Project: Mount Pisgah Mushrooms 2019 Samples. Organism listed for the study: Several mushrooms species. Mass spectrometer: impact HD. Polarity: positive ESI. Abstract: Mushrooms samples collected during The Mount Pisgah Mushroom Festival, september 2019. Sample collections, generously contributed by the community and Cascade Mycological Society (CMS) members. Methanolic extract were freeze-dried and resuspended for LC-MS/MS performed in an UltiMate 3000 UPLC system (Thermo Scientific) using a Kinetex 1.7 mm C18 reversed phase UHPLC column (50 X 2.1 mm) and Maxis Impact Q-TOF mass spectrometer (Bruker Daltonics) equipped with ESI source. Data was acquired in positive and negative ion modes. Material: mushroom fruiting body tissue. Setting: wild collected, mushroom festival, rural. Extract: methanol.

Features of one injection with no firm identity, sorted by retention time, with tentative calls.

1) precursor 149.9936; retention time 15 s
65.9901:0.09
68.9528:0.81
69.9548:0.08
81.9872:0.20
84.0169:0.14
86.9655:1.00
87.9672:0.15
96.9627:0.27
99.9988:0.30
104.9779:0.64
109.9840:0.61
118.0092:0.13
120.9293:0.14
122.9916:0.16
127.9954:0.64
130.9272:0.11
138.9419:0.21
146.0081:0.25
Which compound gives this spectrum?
Reads as inorganic or metal-containing ion.

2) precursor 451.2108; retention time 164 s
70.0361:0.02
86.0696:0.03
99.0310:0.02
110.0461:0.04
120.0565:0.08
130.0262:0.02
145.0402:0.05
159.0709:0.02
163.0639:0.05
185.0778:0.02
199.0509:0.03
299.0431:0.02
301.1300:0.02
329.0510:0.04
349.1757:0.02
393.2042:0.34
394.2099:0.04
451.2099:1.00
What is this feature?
Ion formula probably C25H32NaO6+.
Annotated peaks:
  120.0565 = C8H8O+•
  185.0778 = C7H14NaO4+
  349.1757 = C21H26NaO3+
  451.2099 = C25H32NaO6+ precursor

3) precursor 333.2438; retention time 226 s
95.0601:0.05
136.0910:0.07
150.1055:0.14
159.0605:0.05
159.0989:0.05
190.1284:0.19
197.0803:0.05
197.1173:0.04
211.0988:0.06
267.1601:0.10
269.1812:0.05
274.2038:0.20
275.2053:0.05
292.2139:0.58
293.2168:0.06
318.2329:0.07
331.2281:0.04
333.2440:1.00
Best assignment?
Small ions: 95.0601 C5H7N2+.
